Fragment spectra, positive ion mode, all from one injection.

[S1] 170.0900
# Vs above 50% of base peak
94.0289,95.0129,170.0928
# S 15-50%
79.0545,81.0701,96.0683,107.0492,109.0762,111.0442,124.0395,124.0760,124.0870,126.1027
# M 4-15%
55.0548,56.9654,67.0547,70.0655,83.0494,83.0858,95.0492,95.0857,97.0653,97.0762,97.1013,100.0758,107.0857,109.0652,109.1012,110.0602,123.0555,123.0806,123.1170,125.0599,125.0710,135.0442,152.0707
Likely formula C7H11N3O2 ([M+H]+, ion C7H12N3O2+). Estimated probability 0.90. Retention 47 s.
Annotated peaks: m/z 170.0928 C7H12N3O2+ (precursor); m/z 126.1027 C6H12N3+ (CO2 lost); m/z 125.0710 C6H9N2O+ (CH3NO lost); m/z 124.0870 C6H10N3+ (CH2O2 lost); m/z 124.0395 C6H6NO2+ (CH6N2 lost); m/z 123.0555 C6H7N2O+ (CH5NO lost); m/z 111.0442 C6H7O2+ (CH5N3 lost); m/z 110.0602 C6H8NO+ (CH4N2O lost); m/z 109.0762 C6H9N2+ (CH3NO2 lost); m/z 100.0758 C5H10NO+ (C2H2N2O lost); m/z 97.0762 C5H9N2+ (C2H3NO2 lost); m/z 97.0653 C6H9O+ (CH3N3O lost); m/z 95.0492 C6H7O+ (CH5N3O lost); m/z 95.0129 C5H3O2+ (C2H9N3 lost); m/z 94.0289 C5H4NO+ (C2H8N2O lost); m/z 83.0858 C6H11+ (CHN3O2 lost); m/z 83.0494 C5H7O+ (C2H5N3O lost); m/z 81.0701 C6H9+ (CH3N3O2 lost); m/z 79.0545 C6H7+ (CH5N3O2 lost); m/z 70.0655 C4H8N+ (C3H4N2O2 lost); m/z 67.0547 C5H7+ (C2H5N3O2 lost); m/z 55.0548 C4H7+ (C3H5N3O2 lost)

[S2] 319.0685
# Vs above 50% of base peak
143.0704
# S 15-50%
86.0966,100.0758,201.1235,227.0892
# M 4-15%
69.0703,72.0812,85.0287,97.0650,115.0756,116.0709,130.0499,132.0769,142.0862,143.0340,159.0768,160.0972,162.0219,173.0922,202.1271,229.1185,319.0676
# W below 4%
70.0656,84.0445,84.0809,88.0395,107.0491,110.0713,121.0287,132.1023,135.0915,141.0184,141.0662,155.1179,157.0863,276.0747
Best ion formula, uncertain: C13H16KN2O5+. Another ion of the same compound would help confirm this. Estimated probability 0.73. Retention 39 s.
Annotated peaks: m/z 319.0676 C13H16KN2O5+ (precursor); m/z 173.0922 C7H13N2O3+ (C6H3KO2 lost); m/z 160.0972 C7H14NO3+ (C6H2KNO2 lost); m/z 159.0768 C6H11N2O3+ (C7H5KO2 lost); m/z 143.0704 C7H11O3+ (C6H5KN2O2 lost); m/z 143.0340 C6H7O4+ (C7H9KN2O lost); m/z 142.0862 C7H12NO2+ (C6H4KNO3 lost); m/z 130.0499 C5H8NO3+ (C8H8KNO2 lost); m/z 116.0709 C5H10NO2+; m/z 115.0756 C6H11O2+; m/z 100.0758 C5H10NO+; m/z 97.0650 C6H9O+; m/z 86.0966 C5H12N+; m/z 85.0287 C4H5O2+; m/z 72.0812 C4H10N+; m/z 69.0703 C5H9+

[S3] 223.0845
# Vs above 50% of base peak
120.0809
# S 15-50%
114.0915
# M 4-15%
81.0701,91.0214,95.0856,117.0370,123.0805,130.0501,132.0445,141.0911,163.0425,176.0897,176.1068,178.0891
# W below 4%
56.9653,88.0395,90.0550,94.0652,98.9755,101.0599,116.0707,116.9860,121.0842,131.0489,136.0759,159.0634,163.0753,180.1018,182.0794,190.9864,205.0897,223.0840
Best ion formula, uncertain: C12H12N2NaO+. Another ion of the same compound would help confirm this. Estimated probability 0.85. Retention 37 s.
Annotated peaks: m/z 223.0840 C12H12N2NaO+ (precursor); m/z 132.0445 C8H6NO+ (C4H6NNa lost); m/z 123.0805 C8H11O+ (C4HN2Na lost); m/z 120.0809 C8H10N+ (C4H2NNaO lost); m/z 81.0701 C6H9+ (C6H3N2NaO lost)

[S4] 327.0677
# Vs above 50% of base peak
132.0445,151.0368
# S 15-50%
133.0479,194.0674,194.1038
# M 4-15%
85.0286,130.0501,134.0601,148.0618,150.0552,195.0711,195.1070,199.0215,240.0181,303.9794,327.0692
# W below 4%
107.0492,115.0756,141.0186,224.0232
Ion formula C12H16NaO9+; adduct and structure open. This scan alone may not settle the call. Some main peaks are unassigned, so the spectrum may be mixed. Retention 41 s.

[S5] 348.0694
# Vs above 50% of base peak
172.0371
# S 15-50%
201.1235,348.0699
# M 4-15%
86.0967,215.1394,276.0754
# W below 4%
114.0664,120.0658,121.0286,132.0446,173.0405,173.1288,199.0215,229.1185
Likely formula C14H15NO8 ([M+Na]+, ion C14H15NNaO8+). Class: Organooxygen compounds. Estimated probability 0.85. Retention 38 s.
Chance of each structure for C14H15NO8 [M+Na]+: Dihyroxy-1H-indole glucuronide I, O=C(O)C1OC(Oc2cc3[nH]ccc3cc2O)C(O)C(O)C1O, p=0.08; O=C1Nc2ccccc2C1OC1OC(C(=O)O)C(O)C(O)C1O (in silico), p=0.05; none of these, p=0.87
Annotated peaks: m/z 348.0699 C14H15NNaO8+ (precursor); m/z 172.0371 C8H7NNaO2+ (C6H8O6 lost)

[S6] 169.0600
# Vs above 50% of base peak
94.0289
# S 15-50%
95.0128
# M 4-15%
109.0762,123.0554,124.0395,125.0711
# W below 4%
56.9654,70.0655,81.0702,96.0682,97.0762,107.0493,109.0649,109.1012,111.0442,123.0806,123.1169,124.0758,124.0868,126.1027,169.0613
Likely formula C7H8N2O3 ([M+H]+, ion C7H9N2O3+). Estimated probability 0.87. Retention 43 s.
Annotated peaks: m/z 169.0613 C7H9N2O3+ (precursor); m/z 125.0711 C6H9N2O+ (CO2 lost); m/z 124.0395 C6H6NO2+ (CH3NO lost); m/z 123.0554 C6H7N2O+ (CH2O2 lost); m/z 95.0128 C5H3O2+ (C2H6N2O lost); m/z 94.0289 C5H4NO+ (C2H5NO2 lost)

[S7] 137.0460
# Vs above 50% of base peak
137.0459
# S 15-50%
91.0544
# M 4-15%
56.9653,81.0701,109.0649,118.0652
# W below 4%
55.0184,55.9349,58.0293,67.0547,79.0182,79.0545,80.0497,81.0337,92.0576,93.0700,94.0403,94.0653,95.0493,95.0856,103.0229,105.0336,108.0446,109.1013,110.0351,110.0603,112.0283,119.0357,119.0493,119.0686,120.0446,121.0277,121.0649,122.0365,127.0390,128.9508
Likely formula C5H4N4O ([M+H]+, ion C5H5N4O+). Retention 36 s.

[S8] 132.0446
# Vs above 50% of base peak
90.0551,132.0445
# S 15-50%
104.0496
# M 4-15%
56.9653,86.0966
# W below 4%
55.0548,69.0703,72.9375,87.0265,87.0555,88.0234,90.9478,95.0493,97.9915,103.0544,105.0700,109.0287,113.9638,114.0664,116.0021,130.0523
Ion formula C8H6NO+; adduct and structure open. Another ion of the same compound would help confirm this. Retention 46 s.

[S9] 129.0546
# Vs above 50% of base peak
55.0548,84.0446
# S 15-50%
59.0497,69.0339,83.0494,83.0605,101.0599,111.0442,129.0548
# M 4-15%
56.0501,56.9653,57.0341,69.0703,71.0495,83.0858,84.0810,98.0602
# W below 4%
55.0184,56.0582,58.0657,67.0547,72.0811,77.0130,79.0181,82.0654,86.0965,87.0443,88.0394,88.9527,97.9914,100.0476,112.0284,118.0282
Likely formula C6H8O3 ([M+H]+, ion C6H9O3+). Estimated probability 0.88. Retention 44 s.
Annotated peaks: m/z 129.0548 C6H9O3+ (precursor); m/z 111.0442 C6H7O2+ (H2O lost); m/z 101.0599 C5H9O2+ (CO lost); m/z 83.0494 C5H7O+ (CH2O2 lost); m/z 71.0495 C4H7O+ (C2H2O2 lost); m/z 69.0339 C4H5O+ (C2H4O2 lost); m/z 59.0497 C3H7O+ (C3H2O2 lost); m/z 57.0341 C3H5O+ (C3H4O2 lost); m/z 55.0548 C4H7+ (C2H2O3 lost)

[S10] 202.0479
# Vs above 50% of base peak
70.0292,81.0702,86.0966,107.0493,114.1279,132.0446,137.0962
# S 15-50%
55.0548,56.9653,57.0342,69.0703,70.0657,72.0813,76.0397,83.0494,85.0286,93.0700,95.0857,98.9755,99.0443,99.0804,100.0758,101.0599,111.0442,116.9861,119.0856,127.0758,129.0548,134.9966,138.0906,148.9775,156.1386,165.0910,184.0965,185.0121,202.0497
By mass alone: 93.0700 C7H9+, 85.0286 C4H5O2+, 76.0397 C2H6NO2+, 70.0292 C3H4NO+, 57.0342 C3H5O+, 55.0548 C4H7+. No formula scored well. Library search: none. Retention 46 s.

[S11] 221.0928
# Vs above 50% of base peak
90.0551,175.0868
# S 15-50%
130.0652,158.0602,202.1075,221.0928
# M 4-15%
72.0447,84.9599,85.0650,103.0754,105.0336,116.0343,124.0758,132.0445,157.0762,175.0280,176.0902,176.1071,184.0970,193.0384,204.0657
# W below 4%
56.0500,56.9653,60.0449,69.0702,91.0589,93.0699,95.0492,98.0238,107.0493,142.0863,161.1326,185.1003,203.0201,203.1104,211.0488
[M+H]+ of C11H12N2O3; best candidate, uncertain: Oxindolylalanine, NC(CC1C(=O)Nc2ccccc21)C(=O)O. Estimated probability 0.55. Retention 41 s.
Chance of each structure for C11H12N2O3 [M+H]+: Oxindolylalanine, NC(CC1C(=O)Nc2ccccc21)C(=O)O, p=0.55; 2-(3-amino-2-oxo-3,4-dihydro-1H-quinolin-4-yl)acetic acid, NC1C(=O)Nc2ccccc2C1CC(=O)O, p=0.04; 2-amino-3-(3-hydroxyindol-3-yl)propanoic acid, NC(CC1(O)C=Nc2ccccc21)C(=O)O, p=0.04; O=C(O)C1CC2(O)c3ccccc3NC2N1, p=0.04; none of these, p=0.33
Annotated peaks: m/z 221.0928 C11H13N2O3+ (precursor); m/z 204.0657 C11H10NO3+ (NH3 lost); m/z 175.0868 C10H11N2O+ (CH2O2 lost); m/z 158.0602 C10H8NO+ (CH5NO2 lost); m/z 157.0762 C10H9N2+ (CH2O2 + H2O lost); m/z 132.0445 C8H6NO+ (C3H7NO2 lost); m/z 130.0652 C9H8N+ (C2H5NO3 lost); m/z 124.0758 C7H10NO+ (C4H3NO2 lost); m/z 116.0343 C4H6NO3+ (C7H7N lost); m/z 105.0336 C7H5O+ (C4H8N2O2 lost); m/z 90.0551 C3H8NO2+ (C8H5NO lost); m/z 85.0650 C5H9O+ (C6H4N2O2 lost); m/z 72.0447 C3H6NO+ (C8H7NO2 lost)

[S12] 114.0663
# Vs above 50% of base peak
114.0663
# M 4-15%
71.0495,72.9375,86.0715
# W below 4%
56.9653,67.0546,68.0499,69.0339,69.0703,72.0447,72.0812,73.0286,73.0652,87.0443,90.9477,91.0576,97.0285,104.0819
[M+H]+ of C4H7N3O; best candidate, uncertain: Creatinine, CN1CC(=O)NC1=N. Retention 37 s.

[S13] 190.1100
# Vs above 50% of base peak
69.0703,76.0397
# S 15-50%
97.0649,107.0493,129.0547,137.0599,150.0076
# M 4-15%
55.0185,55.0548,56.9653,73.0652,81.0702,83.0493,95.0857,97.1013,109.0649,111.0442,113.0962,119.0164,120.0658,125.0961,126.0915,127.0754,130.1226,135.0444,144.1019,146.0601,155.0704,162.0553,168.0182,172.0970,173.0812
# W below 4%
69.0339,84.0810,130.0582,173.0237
By mass alone: 95.0857 C7H11+, 69.0703 C5H9+, 55.0185 C3H3O+. No formula scored well. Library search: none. Retention 46 s.

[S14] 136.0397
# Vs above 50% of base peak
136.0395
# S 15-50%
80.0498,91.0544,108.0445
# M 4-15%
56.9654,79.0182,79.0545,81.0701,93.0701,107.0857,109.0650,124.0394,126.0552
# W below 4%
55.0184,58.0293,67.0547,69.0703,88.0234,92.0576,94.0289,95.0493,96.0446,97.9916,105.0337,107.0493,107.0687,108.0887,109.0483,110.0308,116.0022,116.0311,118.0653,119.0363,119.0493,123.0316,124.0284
Ion formula C7H6NO2+; adduct and structure open. Retention 46 s.

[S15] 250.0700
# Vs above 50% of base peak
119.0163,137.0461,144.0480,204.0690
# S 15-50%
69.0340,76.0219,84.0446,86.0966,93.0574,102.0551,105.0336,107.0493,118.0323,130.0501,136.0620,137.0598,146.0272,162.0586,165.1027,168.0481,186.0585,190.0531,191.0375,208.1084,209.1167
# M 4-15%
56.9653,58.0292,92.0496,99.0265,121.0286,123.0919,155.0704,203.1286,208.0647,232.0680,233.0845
Losses from the precursor: C5H7NO3 to 121.0286. By mass alone: 130.0501 C5H8NO3+, 102.0551 C4H8NO2+, 92.0496 C6H6N+, 84.0446 C4H6NO+, 69.0340 C4H5O+, 58.0292 C2H4NO+. No formula scored well. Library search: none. Retention 43 s.

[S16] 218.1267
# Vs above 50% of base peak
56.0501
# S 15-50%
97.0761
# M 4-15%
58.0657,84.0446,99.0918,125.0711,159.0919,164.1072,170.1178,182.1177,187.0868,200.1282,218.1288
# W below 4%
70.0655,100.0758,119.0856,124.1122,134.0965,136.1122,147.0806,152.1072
[M+H]+ of C12H15N3O; a weak lead is Noramidopyrine, CNc1c(C)n(C)n(-c2ccccc2)c1=O or something close to it. Estimated probability 0.66. Retention 42 s.
Chance of each structure for C12H15N3O [M+H]+: Noramidopyrine, CNc1c(C)n(C)n(-c2ccccc2)c1=O, p=0.16; none of these, p=0.84
Annotated peaks: m/z 218.1288 C12H16N3O+ (precursor); m/z 187.0868 C11H11N2O+ (CH5N lost); m/z 164.1072 C10H14NO+ (C2H2N2 lost); m/z 159.0919 C10H11N2+ (C2H5NO lost); m/z 125.0711 C6H9N2O+ (C6H7N lost); m/z 99.0918 C5H11N2+ (C7H5NO lost); m/z 97.0761 C5H9N2+ (C7H7NO lost); m/z 84.0446 C4H6NO+ (C8H10N2 lost); m/z 58.0657 C3H8N+ (C9H8N2O lost); m/z 56.0501 C3H6N+ (C9H10N2O lost)

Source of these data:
Organism or sample type: Homo sapiens
MS platform: Q Exactive
Sample: method: C18 positive ESI, Q Exactive; clinical group: healthy; material: urine; extract: methanol
Project: Amerindians UrbanizationGradient
Tags: feces, urine, skin, urban
Accession: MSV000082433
